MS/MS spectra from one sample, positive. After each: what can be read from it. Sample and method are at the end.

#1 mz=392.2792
mz[58.0658]=25 [C3H8N+]
mz[73.0290]=21 [C3H5O2+]
mz[74.0970]=83 [C4H12N+]
mz[89.0602]=21
mz[138.0913]=64 [C8H12NO+]
mz[147.0804]=19 [C10H11O+]
mz[149.0963]=18 [C10H13O+]
mz[159.1166]=25
mz[269.1888]=16
mz[299.2006]=17 [C20H27O2+ loss of C3H11NO2]
mz[306.2061]=100 [C18H28NO3+ loss of C5H10O]
mz[307.2094]=24
mz[315.1949]=22
mz[392.2789]=50 [C23H38NO4+ (precursor)]
Annotation: Best ion formula, uncertain: C23H38NO4+. It comes off at 3.6 min.

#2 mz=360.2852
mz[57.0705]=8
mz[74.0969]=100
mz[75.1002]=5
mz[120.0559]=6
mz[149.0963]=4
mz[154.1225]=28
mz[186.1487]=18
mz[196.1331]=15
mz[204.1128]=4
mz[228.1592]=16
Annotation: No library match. Ranked ion formulas (unconfirmed): C18H38N3O4+ (69% of fragment height). If C18H38N3O4+: main product ions: 228.1592 C12H22NO3+, 196.1331 C11H18NO2+, 186.1487 C10H20NO2+, 154.1225 C9H16NO+, 120.0559 C6H6N3+, 74.0969 C4H12N+, 57.0705 C4H9+. It comes off at 3.8 min.

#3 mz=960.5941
mz[87.0445]=23 [C4H7O2+]
mz[89.0602]=100 [C4H9O2+ from *CCOCCO]
mz[90.0632]=4
mz[131.0703]=4
mz[133.0860]=39
mz[177.1126]=6 [C8H17O4+ from *CCOCCOCCOCCO]
mz[394.2554]=4
Annotation: [M+NH4]+ of C42H86O22, probably OCCOCCOCCOCCOCCOCCOCCOCCOCCOCCOCCOCCOCCOCCOCCOCCOCCOCCOCCOCCOCCO. Likely class: Organooxygen compounds. It comes off at 3.8 min.
Ranked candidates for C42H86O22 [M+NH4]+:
OCCOCCOCCOCCOCCOCCOCCOCCOCCOCCOCCOCCOCCOCCOCCOCCOCCOCCOCCOCCOCCO, p=76%
something else, p=24%

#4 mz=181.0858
mz[55.0549]=7 [C4H7+ loss of C6H6O3]
mz[57.0341]=100 [C3H5O+ loss of C7H8O2]
mz[69.0705]=10 [C5H9+ loss of C5H4O3]
mz[81.0704]=13 [C6H9+ loss of C4H4O3]
mz[83.0860]=18 [C6H11+ loss of C4H2O3]
mz[93.0703]=6 [C7H9+ loss of C3H4O3]
mz[95.0859]=7 [C7H11+ loss of C3H2O3]
mz[100.1124]=19
mz[107.0857]=6 [C8H11+ loss of C2H2O3]
mz[113.9639]=13
mz[121.1013]=22
mz[123.0804]=6 [C8H11O+ loss of C2H2O2]
mz[163.0753]=10 [C10H11O2+ loss of H2O]
mz[181.0858]=16 [C10H13O3+ (precursor)]
Annotation: Ion C10H13O3+, likely [M+H]+ of C10H12O3; structure open. It comes off at 3.8 min.

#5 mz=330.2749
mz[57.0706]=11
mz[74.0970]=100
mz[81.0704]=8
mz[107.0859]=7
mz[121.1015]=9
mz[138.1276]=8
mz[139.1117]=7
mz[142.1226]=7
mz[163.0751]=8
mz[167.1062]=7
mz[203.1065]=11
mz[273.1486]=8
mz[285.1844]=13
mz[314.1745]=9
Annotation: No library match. Ranked ion formulas (unconfirmed): C17H36N3O3+ (62% of fragment height). Fragments with one fitting formula: 142.1226 C8H16NO+, 139.1117 C9H15O+, 138.1276 C9H16N+, 107.0859 C8H11+, 81.0704 C6H9+, 74.0970 C4H12N+. It comes off at 3.6 min.

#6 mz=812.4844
mz[73.0289]=100 [C3H5O2+]
mz[74.0323]=3
mz[87.0445]=9 [C4H7O2+]
mz[89.0601]=51 [C4H9O2+]
mz[133.0859]=16
mz[177.1119]=3
Annotation: Ion C35H74NO19+, likely [M+NH4]+ of C35H70O19; structure open. It comes off at 3.8 min.
Ranked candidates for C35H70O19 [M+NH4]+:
O=COCCOCCOCCOCCOCCOCCOCCOCCOCCOCCOCCOCCOCCOCCOCCOCCOCCO (in silico), p=13%
COC(=O)COCCOCCOCCOCCOCCOCCOCCOCCOCCOCCOCCOCCOCCOCCOCCOCCO, p=9%
O=C(O)CCOCCOCCOCCOCCOCCOCCOCCOCCOCCOCCOCCOCCOCCOCCOCCOCCO, p=7%
something else, p=71%

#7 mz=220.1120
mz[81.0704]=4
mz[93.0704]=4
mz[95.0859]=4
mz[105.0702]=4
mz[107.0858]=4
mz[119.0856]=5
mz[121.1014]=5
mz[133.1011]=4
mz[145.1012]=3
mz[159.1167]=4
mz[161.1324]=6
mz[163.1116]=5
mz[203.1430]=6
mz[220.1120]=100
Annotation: Best ion formula, uncertain: C16H14N+. It comes off at 3.9 min.

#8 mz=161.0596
mz[55.0185]=12 [C3H3O+ loss of C7H6O]
mz[80.9456]=34
mz[91.0546]=14 [C7H7+ loss of C3H2O2]
mz[105.0338]=53 [C7H5O+ loss of C3H4O]
mz[105.0701]=42 [C8H9+ loss of C2O2]
mz[107.0858]=12
mz[115.0544]=100 [C9H7+ loss of CH2O2]
mz[116.9664]=28
mz[117.0700]=39 [C9H9+ loss of CO2]
mz[119.0857]=18
mz[133.0648]=88 [C9H9O+ loss of CO]
mz[133.1011]=13
mz[139.9821]=85
mz[161.0597]=95 [C10H9O2+ (precursor)]
Annotation: Ion C10H9O2+, likely [M+H]+ of C10H8O2; structure open. It comes off at 3.9 min.
Ranked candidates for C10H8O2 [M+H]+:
6-Methylcoumarin, Cc1ccc2oc(=O)ccc2c1, p=25%
something else, p=75%

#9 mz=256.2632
mz[74.0970]=5 [C4H12N+ loss of C12H22O]
mz[81.0704]=6 [C6H9+ loss of C10H25NO]
mz[93.0704]=5 [C7H9+ loss of C9H25NO]
mz[100.1124]=18 [C6H14N+ loss of C10H20O]
mz[107.0857]=5 [C8H11+ loss of C8H23NO]
mz[121.0650]=5
mz[142.1590]=40 [C9H20N+ loss of C7H14O]
mz[156.1383]=12 [C9H18NO+ loss of C7H16]
mz[157.1012]=5
mz[171.1168]=7
mz[199.1114]=5
mz[213.1273]=9
mz[241.1222]=6
mz[256.2632]=100 [C16H34NO+ (precursor)]
Annotation: Ion C16H34NO+, likely [M+H]+ of C16H33NO; structure open. It comes off at 3.9 min.

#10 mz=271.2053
mz[60.0450]=20
mz[74.0969]=100
mz[81.0704]=24 [C6H9+ loss of C13H18O]
mz[95.0860]=28 [C7H11+ loss of C12H16O]
mz[107.0858]=20 [C8H11+ loss of C11H16O]
mz[109.1014]=34 [C8H13+ loss of C11H14O]
mz[137.0963]=21 [C9H13O+ loss of C10H14]
mz[147.0803]=22 [C10H11O+ loss of C9H16]
mz[149.0596]=36
mz[149.0959]=55 [C10H13O+ loss of C9H14]
mz[168.1384]=20
mz[171.1166]=18 [C13H15+ loss of C6H12O]
mz[227.1428]=30 [C16H19O+ loss of C3H8]
mz[229.1592]=21 [C16H21O+ loss of C3H6]
Annotation: Best ion formula, uncertain: C19H27O+. It comes off at 3.8 min.

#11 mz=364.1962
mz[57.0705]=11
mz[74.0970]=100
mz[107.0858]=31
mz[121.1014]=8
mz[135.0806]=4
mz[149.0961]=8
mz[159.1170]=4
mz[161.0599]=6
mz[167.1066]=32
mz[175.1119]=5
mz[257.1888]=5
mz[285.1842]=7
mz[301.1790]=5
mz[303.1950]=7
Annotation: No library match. Ranked ion formulas (unconfirmed): C16H30NO8+ (69% of fragment height). If C16H30NO8+: fragment formulas: 175.1119 C12H15O+, 167.1066 C10H15O2+, 161.0599 C10H9O2+, 149.0961 C10H13O+, 135.0806 C9H11O+, 107.0858 C8H11+, 57.0705 C4H9+. It comes off at 3.9 min.

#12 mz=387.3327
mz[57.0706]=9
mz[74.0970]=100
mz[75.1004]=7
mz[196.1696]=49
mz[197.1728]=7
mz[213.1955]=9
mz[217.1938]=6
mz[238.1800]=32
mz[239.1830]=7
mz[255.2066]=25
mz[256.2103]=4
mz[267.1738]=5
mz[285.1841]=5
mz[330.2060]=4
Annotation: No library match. Ranked ion formulas (unconfirmed): C20H43N4O3+ (53% of fragment height). Fragments with one fitting formula: 74.0970 C4H12N+. It comes off at 3.8 min.

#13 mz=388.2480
mz[57.0705]=3 [C4H9+]
mz[74.0970]=26 [C4H12N+]
mz[81.0705]=2 [C6H9+]
mz[107.0858]=2 [C8H11+]
mz[137.0592]=2 [C8H9O2+]
mz[151.0390]=17 [C8H7O3+]
mz[253.1951]=3 [C19H25+ loss of C4H9NO4]
mz[267.1753]=2 [C19H23O+ loss of C4H11NO3]
mz[285.1853]=1 [C19H25O2+ loss of C4H9NO2]
mz[312.1956]=2 [C20H26NO2+ loss of C3H8O2]
mz[313.1810]=2 [C20H25O3+ loss of C3H9NO]
mz[330.2061]=13 [C20H28NO3+ loss of C3H6O]
mz[331.2066]=3
mz[388.2482]=100 [C23H34NO4+ (precursor)]
Annotation: Best ion formula, uncertain: C23H34NO4+. This ion alone may not settle the call. It comes off at 3.7 min.

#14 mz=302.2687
mz[69.0705]=20 [C5H9+]
mz[74.0970]=100 [C4H12N+]
mz[85.0653]=13 [C5H9O+]
mz[95.0859]=14 [C7H11+]
mz[107.0858]=14 [C8H11+ loss of C9H25NO3]
mz[121.1013]=14
mz[149.0961]=14 [C10H13O+ loss of C7H23NO2]
mz[155.0314]=26
mz[172.0579]=42
mz[172.9762]=16
mz[190.9868]=19
mz[241.1582]=16
mz[266.0993]=20
mz[284.1101]=13
Annotation: Best ion formula, uncertain: C17H36NO3+. It comes off at 3.6 min.

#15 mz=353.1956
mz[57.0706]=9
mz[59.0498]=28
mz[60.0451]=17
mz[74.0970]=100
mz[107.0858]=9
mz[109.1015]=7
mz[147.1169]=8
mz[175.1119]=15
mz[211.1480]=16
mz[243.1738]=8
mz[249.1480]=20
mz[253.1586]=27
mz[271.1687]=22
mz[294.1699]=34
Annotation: Best ion formula, uncertain: C19H29O6+. Much of the strong signal is not assigned to this ion. It comes off at 3.6 min.

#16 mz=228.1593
mz[55.0549]=8 [C4H7+ loss of C8H15NO3]
mz[56.0501]=11 [C3H6N+ loss of C9H16O3]
mz[67.0549]=8 [C5H7+ loss of C7H15NO3]
mz[69.0705]=7 [C5H9+ loss of C7H13NO3]
mz[83.0860]=7 [C6H11+ loss of C6H11NO3]
mz[95.0857]=7 [C7H11+ loss of C5H11NO3]
mz[109.1014]=16 [C8H13+ loss of C4H9NO3]
mz[119.0856]=9 [C9H11+ loss of C3H11NO3]
mz[137.0960]=11 [C9H13O+ loss of C3H9NO2]
mz[154.1225]=100 [C9H16NO+ loss of C3H6O2]
mz[155.1258]=11
mz[185.1324]=8
mz[186.1488]=33 [C10H20NO2+ loss of C2H2O]
mz[200.1067]=39
Annotation: Ion C12H22NO3+, likely [M+H]+ of C12H21NO3; structure open. It comes off at 3.8 min.

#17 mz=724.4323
mz[73.0290]=100 [C3H5O2+]
mz[73.0653]=3
mz[74.0324]=4
mz[87.0446]=7 [C4H7O2+]
mz[89.0602]=46 [C4H9O2+]
mz[133.0859]=19
mz[177.1120]=4
mz[375.1776]=18
Annotation: Ion C31H66NO17+, likely [M+NH4]+ of C31H62O17; structure open. Likely class: Carboxylic acids and derivatives. It comes off at 3.6 min.
Ranked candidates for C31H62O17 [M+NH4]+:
O=C(O)CCOCCOCCOCCOCCOCCOCCOCCOCCOCCOCCOCCOCCOCCOCCO, p=15%
O=COCCOCCOCCOCCOCCOCCOCCOCCOCCOCCOCCOCCOCCOCCOCCO (in silico), p=10%
COC(=O)COCCOCCOCCOCCOCCOCCOCCOCCOCCOCCOCCOCCOCCOCCO, p=8%
something else, p=67%

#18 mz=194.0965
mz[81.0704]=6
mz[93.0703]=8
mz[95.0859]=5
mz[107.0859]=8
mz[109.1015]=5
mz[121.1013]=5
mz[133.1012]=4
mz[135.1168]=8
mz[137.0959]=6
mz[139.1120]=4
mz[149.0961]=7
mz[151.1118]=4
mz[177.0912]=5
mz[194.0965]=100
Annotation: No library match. No confident formula. It comes off at 3.7 min.

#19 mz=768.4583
mz[73.0290]=100 [C3H5O2+]
mz[74.0323]=4
mz[87.0445]=9 [C4H7O2+]
mz[89.0601]=49 [C4H9O2+]
mz[133.0859]=19
mz[177.1119]=4
Annotation: Ion C33H70NO18+, likely [M+NH4]+ of C33H66O18; structure open. It comes off at 3.7 min.
Ranked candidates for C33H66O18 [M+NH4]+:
O=C(O)CCOCCOCCOCCOCCOCCOCCOCCOCCOCCOCCOCCOCCOCCOCCOCCO, p=20%
COC(=O)COCCOCCOCCOCCOCCOCCOCCOCCOCCOCCOCCOCCOCCOCCOCCO, p=11%
O=COCCOCCOCCOCCOCCOCCOCCOCCOCCOCCOCCOCCOCCOCCOCCOCCO (in silico), p=9%
something else, p=60%

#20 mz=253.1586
mz[81.0704]=18 [C6H9+ loss of C12H12O]
mz[93.0703]=32 [C7H9+ loss of C11H12O]
mz[95.0859]=22 [C7H11+ loss of C11H10O]
mz[107.0858]=28 [C8H11+ loss of C10H10O]
mz[119.0857]=23 [C9H11+ loss of C9H10O]
mz[155.0853]=24 [C12H11+ loss of C6H10O]
mz[173.1324]=36 [C13H17+ loss of C5H4O]
mz[191.1429]=80
mz[195.1172]=46 [C15H15+ loss of C3H6O]
mz[196.1694]=38
mz[209.1326]=40 [C16H17+ loss of C2H4O]
mz[210.1385]=20
mz[211.1479]=40 [C16H19+ loss of C2H2O]
mz[253.1587]=100 [C18H21O+ (precursor)]
Annotation: Best ion formula, uncertain: C18H21O+. It comes off at 3.6 min.

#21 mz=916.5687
mz[73.0654]=4 [C4H9O+]
mz[87.0445]=24 [C4H7O2+]
mz[89.0602]=100 [C4H9O2+ from *CCOCCO]
mz[90.0636]=4
mz[131.0704]=4
mz[133.0860]=39
mz[177.1122]=7 [C8H17O4+ from *CCOCCOCCOCCO]
Annotation: [M+NH4]+ of C40H82O21, probably OCCOCCOCCOCCOCCOCCOCCOCCOCCOCCOCCOCCOCCOCCOCCOCCOCCOCCOCCOCCO. Likely class: Organooxygen compounds. It comes off at 3.7 min.
Ranked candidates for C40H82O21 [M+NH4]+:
OCCOCCOCCOCCOCCOCCOCCOCCOCCOCCOCCOCCOCCOCCOCCOCCOCCOCCOCCOCCO, p=77%
something else, p=23%

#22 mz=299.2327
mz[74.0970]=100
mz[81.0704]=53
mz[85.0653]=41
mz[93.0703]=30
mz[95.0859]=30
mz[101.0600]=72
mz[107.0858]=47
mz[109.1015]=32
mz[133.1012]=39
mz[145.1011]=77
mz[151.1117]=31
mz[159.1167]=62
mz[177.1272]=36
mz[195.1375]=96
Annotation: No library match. No confident formula. Fragments with one fitting formula: 151.1117 C10H15O+, 109.1015 C8H13+, 107.0858 C8H11+, 101.0600 C5H9O2+, 95.0859 C7H11+, 93.0703 C7H9+, 85.0653 C5H9O+, 81.0704 C6H9+, 74.0970 C4H12N+. It comes off at 3.9 min.

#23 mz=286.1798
mz[59.0498]=2 [C3H7O+]
mz[74.0969]=5 [C4H12N+]
mz[120.0558]=1
mz[154.1225]=9 [C9H16NO+ loss of C9H8O]
mz[172.0755]=4 [C11H10NO+ loss of C7H14O]
mz[184.1114]=1 [C13H14N+ loss of C5H10O2]
mz[186.0911]=2 [C12H12NO+ loss of C6H12O]
mz[186.1487]=5 [C10H20NO2+ loss of C8H4]
mz[196.1328]=2 [C11H18NO2+ loss of C7H6]
mz[198.1273]=2 [C14H16N+ loss of C4H8O2]
mz[200.1421]=1
mz[228.1380]=16 [C15H18NO+ loss of C3H6O]
mz[229.1413]=3
mz[286.1797]=100 [C18H24NO2+ (precursor)]
Annotation: Best ion formula, uncertain: C18H24NO2+. It comes off at 3.8 min.

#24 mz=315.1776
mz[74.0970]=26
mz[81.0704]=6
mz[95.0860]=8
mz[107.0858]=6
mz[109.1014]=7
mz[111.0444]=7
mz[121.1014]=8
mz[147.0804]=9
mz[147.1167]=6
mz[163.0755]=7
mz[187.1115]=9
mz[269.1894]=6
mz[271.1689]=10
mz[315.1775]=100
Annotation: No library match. No confident formula. Fragments with one fitting formula: 111.0444 C6H7O2+, 109.1014 C8H13+, 107.0858 C8H11+, 95.0860 C7H11+, 81.0704 C6H9+, 74.0970 C4H12N+. It comes off at 4.0 min.

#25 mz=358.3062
mz[57.0706]=9 [C4H9+]
mz[74.0970]=100 [C4H12N+]
mz[120.0558]=38 [C6H6N3+]
mz[184.1696]=51 [C11H22NO+ loss of C8H18N2O2]
mz[185.1728]=7
mz[204.1133]=13
mz[213.1273]=7
mz[217.1226]=7
mz[226.1802]=22 [C13H24NO2+ loss of C6H16N2O]
mz[231.1378]=23
mz[259.1327]=9
mz[276.1706]=9
mz[277.1437]=6
mz[323.1492]=11
Annotation: Best ion formula, uncertain: C19H40N3O3+. It comes off at 4.0 min.

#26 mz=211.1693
mz[71.0497]=61 [C4H7O+ loss of C9H16O]
mz[81.0703]=33 [C6H9+ loss of C7H14O2]
mz[93.0702]=28 [C7H9+ loss of C6H14O2]
mz[95.0859]=35 [C7H11+ loss of C6H12O2]
mz[99.0444]=28 [C5H7O2+ loss of C8H16]
mz[105.0702]=43 [C8H9+ loss of C5H14O2]
mz[107.0858]=100 [C8H11+ loss of C5H12O2]
mz[109.1014]=21 [C8H13+ loss of C5H10O2]
mz[119.0857]=21
mz[133.1012]=24
mz[135.1169]=39 [C10H15+ loss of C3H8O2]
mz[153.1274]=19 [C10H17O+ loss of C3H6O]
mz[155.0853]=23
mz[175.1481]=28 [C13H19+ loss of 2 H2O]
Annotation: Ion C13H23O2+, likely [M+H]+ of C13H22O2; structure open. It comes off at 3.6 min.
Ranked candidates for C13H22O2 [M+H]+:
CC(=O)CCC=C(C)CCC(=O)C(C)C (in silico), p=9%
C=C1CCC(O)C(C)(C)C1CCC(C)=O, p=7%
4-(4-hydroxy-2,6,6-trimethylcyclohexen-1-yl)butan-2-one, CC(=O)CCC1=C(C)CC(O)CC1(C)C, p=4%
something else, p=80%

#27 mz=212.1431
mz[81.0705]=4 [C6H9+ loss of C9H9N]
mz[93.0703]=3 [C7H9+ loss of C8H9N]
mz[95.0859]=4 [C7H11+ loss of C8H7N]
mz[107.0858]=4 [C8H11+ loss of C7H7N]
mz[114.1279]=8
mz[121.0284]=3
mz[131.0858]=3
mz[157.1013]=4 [C12H13+ loss of C3H5N]
mz[159.1168]=3
mz[171.1170]=3 [C13H15+ loss of C2H3N]
mz[173.0961]=2
mz[185.1325]=7 [C14H17+ loss of HCN]
mz[196.1697]=8
mz[212.1433]=100 [C15H18N+ (precursor)]
Annotation: Best ion formula, uncertain: C15H18N+. It comes off at 3.8 min.

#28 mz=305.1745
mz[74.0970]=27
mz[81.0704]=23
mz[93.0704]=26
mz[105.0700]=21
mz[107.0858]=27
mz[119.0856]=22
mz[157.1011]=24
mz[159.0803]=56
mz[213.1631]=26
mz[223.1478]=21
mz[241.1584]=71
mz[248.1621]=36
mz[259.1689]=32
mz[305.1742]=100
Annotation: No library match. No confident formula. Neutral losses: CH2O2 to 259.1689, CH2O2 + H2O to 241.1584. Fragments with one fitting formula: 159.0803 C11H11O+, 157.1011 C12H13+, 119.0856 C9H11+, 107.0858 C8H11+, 105.0700 C8H9+, 93.0704 C7H9+, 81.0704 C6H9+, 74.0970 C4H12N+. It comes off at 3.7 min.

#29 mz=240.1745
mz[72.0814]=5 [C4H10N+ loss of C13H12]
mz[81.0704]=6 [C6H9+ loss of C11H13N]
mz[91.0546]=100 [C7H7+ loss of C10H15N]
mz[92.0580]=9
mz[93.0702]=5 [C7H9+ loss of C10H13N]
mz[95.0859]=5 [C7H11+ loss of C10H11N]
mz[99.0443]=6
mz[107.0857]=4
mz[121.1014]=4
mz[148.1118]=13 [C10H14N+ loss of C7H8]
mz[181.1013]=10 [C14H13+ loss of C3H9N]
mz[182.1540]=4
mz[197.1330]=4
mz[240.1746]=20 [C17H22N+ (precursor)]
Annotation: Ion C17H22N+, likely [M+H]+ of C17H21N; structure open. Likely class: Benzene and substituted derivatives. It comes off at 3.9 min.
Ranked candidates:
N,N-dibenzylpropan-1-amine, CCCN(Cc1ccccc1)Cc1ccccc1 as [M+H]+, p=26%
dibenzyl-ethyl-methylazanium, CC[N+](C)(Cc1ccccc1)Cc1ccccc1 as [M]+, p=7%
N,N-dibenzylpropan-2-amine, CC(C)N(Cc1ccccc1)Cc1ccccc1 as [M+H]+, p=4%
something else, p=63%

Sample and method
Source given for the study: environmental samples
Instrument: Q Exactive HF
Preparation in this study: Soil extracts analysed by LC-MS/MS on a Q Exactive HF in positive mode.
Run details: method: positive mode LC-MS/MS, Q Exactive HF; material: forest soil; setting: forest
Title: Tuebingen Forest Soil Meta-Metabolome
Tags: Soil, Meta-Metabolome
Accession: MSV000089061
